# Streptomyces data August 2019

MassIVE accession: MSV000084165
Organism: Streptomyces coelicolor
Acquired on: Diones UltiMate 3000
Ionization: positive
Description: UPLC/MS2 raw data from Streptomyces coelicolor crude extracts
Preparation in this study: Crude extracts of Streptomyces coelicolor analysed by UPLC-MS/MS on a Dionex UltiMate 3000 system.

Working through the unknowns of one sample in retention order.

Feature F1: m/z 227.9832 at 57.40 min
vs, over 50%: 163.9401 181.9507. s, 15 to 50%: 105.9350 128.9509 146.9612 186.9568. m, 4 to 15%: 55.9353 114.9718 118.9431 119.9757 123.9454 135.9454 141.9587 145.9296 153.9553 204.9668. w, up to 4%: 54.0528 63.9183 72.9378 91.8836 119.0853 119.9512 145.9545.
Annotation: Reads as inorganic or metal-containing ion. Estimated probability 0.80.

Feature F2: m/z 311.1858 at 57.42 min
vs, over 50%: 209.1172 [C12H17O3+] 237.1121 [C13H17O4+ (loss of C4H10O)]. m, 4 to 15%: 57.0709 [C4H9+] 255.1225 [C13H19O5+ (loss of C4H8)]. w, up to 4%: 57.9230 60.0371 60.0559 124.8293 181.0506 221.0974.
Annotation: C17H27O5+; most likely C17H26O5 as [M+H]+. No structure assigned. Estimated probability 0.81.

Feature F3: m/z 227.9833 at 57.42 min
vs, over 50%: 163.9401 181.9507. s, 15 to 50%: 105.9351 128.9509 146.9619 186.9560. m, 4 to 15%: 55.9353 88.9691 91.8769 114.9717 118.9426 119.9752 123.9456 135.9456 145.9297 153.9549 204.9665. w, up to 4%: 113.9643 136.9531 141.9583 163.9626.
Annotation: Reads as inorganic or metal-containing ion. Estimated probability 0.80.

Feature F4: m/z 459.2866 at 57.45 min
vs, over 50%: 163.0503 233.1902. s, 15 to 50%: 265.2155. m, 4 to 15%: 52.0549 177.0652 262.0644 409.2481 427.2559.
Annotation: Formula candidates: C26H39N2O5+ (score 0.35, explains 67%).

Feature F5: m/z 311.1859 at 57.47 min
vs, over 50%: 209.1172 [C12H17O3+] 237.1118 [C13H17O4+ (loss of C4H10O)]. m, 4 to 15%: 57.0709 [C4H9+] 96.0116 164.8122 192.0802 255.1210.
Annotation: C17H27O5+; most likely C17H26O5 as [M+H]+. No structure assigned. Estimated probability 0.81.

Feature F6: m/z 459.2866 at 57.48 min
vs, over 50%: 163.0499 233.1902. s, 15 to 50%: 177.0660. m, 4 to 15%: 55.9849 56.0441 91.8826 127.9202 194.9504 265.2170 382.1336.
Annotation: Formula candidates: C26H39N2O5+ (score 0.40, explains 65%).

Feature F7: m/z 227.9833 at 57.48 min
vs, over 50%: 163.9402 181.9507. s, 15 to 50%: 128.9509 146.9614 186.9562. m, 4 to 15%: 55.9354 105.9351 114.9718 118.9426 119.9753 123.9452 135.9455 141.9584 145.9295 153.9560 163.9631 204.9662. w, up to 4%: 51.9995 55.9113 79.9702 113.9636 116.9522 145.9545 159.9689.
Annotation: Reads as inorganic or metal-containing ion. Estimated probability 0.80.

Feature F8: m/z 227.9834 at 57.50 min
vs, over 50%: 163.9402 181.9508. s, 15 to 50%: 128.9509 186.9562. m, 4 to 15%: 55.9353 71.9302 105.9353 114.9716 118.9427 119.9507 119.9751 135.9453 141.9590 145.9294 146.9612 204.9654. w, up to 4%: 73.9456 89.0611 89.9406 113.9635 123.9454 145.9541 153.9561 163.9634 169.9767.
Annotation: Reads as inorganic or metal-containing ion. Estimated probability 0.80.

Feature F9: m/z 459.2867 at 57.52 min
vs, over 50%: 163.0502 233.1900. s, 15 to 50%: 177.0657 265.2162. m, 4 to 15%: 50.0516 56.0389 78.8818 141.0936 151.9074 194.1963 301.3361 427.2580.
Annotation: Formula candidates: C26H39N2O5+ (score 0.34, explains 65%).

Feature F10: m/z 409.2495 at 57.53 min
vs, over 50%: 409.2477 [C25H33N2O3+ precursor]. s, 15 to 50%: 377.2426 381.2538 [C24H33N2O2+ (loss of CO)] 391.2375 [C25H31N2O2+ (loss of H2O)]. m, 4 to 15%: 70.0102 238.1175 392.2205.
Annotation: Best ion formula, uncertain: C25H33N2O3+. A better scan would help confirm this. Estimated probability 0.69.

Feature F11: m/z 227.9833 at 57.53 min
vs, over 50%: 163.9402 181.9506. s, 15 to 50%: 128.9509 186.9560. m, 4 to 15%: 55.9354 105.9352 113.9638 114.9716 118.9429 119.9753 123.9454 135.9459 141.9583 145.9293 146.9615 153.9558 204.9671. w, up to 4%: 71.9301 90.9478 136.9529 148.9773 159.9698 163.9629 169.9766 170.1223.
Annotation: Reads as inorganic or metal-containing ion. Estimated probability 0.80.

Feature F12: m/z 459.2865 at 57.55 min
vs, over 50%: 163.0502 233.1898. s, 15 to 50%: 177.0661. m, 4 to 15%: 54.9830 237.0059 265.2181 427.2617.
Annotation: Formula candidates: C26H39N2O5+ (score 0.50, explains 94%).

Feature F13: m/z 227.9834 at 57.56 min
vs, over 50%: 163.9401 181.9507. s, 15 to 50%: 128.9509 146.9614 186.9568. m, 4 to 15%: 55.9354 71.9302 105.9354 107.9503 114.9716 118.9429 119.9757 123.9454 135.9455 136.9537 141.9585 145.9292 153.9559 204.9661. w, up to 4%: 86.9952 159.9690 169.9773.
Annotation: Reads as inorganic or metal-containing ion. Estimated probability 0.80.

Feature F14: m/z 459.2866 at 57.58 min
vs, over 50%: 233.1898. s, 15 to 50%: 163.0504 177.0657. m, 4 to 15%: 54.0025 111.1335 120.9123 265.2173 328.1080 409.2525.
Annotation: Formula candidates: C26H39N2O5+ (score 0.46, explains 67%).

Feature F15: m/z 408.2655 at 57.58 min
vs, over 50%: 161.0709 [C9H9N2O+] 376.2380 [C24H30N3O+ (loss of CH4O)] 408.2642 [C25H34N3O2+ precursor]. m, 4 to 15%: 76.8891 200.1953 393.2420 [C24H31N3O2+•].
Annotation: C25H34N3O2+; most likely C25H33N3O2 as [M+H]+. No structure assigned. Estimated probability 0.75.
Ranked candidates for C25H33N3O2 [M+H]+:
  Premarineosin A, COC1=CC(c2ccc[nH]2)=NC12OC(C)CC1CCCCCCCc3ccc([nH]3)C12: 0.20
  COC1=CC(c2ccc[nH]2)=NC1=Cc1ccc(CCCCCCCCCC(C)=O)[nH]1: 0.06
  CCCCC1CCCCC(O)Cc2cc1c(C=C1N=C(c3ccc[nH]3)C=C1OC)[nH]2 (in silico): 0.03
  none of these: 0.71

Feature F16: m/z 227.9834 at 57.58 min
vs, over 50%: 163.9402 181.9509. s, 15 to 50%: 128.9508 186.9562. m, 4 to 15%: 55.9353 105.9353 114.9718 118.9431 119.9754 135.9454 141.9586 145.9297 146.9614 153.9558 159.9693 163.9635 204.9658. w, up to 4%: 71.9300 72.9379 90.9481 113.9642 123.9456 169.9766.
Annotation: Reads as inorganic or metal-containing ion. Estimated probability 0.80.

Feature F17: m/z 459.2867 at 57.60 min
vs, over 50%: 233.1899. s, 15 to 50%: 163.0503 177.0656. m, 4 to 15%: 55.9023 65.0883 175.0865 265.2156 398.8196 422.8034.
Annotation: Formula candidates: C26H39N2O5+ (score 0.28, explains 75%).

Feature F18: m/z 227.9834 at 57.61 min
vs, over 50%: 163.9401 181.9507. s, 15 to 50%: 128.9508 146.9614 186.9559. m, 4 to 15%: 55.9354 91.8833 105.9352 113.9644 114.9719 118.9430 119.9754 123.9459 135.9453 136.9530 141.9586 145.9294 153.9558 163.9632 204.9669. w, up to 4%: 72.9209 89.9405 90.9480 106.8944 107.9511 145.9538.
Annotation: Reads as inorganic or metal-containing ion. Estimated probability 0.80.

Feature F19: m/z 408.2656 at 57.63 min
vs, over 50%: 376.2378 [C24H30N3O+ (loss of CH4O)] 408.2646 [C25H34N3O2+ precursor]. s, 15 to 50%: 161.0705 [C9H9N2O+]. m, 4 to 15%: 91.8768 175.0867 [C10H11N2O+] 268.1076 [C15H14N3O2+] 393.2391.
Annotation: C25H34N3O2+; most likely C25H33N3O2 as [M+H]+. No structure assigned. A better scan would help confirm this. Estimated probability 0.71.
Ranked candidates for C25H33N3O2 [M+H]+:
  Premarineosin A, COC1=CC(c2ccc[nH]2)=NC12OC(C)CC1CCCCCCCc3ccc([nH]3)C12: 0.27
  COC1=CC(c2ccc[nH]2)=NC1=Cc1ccc(CCCCCCCCCC(C)=O)[nH]1: 0.05
  none of these: 0.68
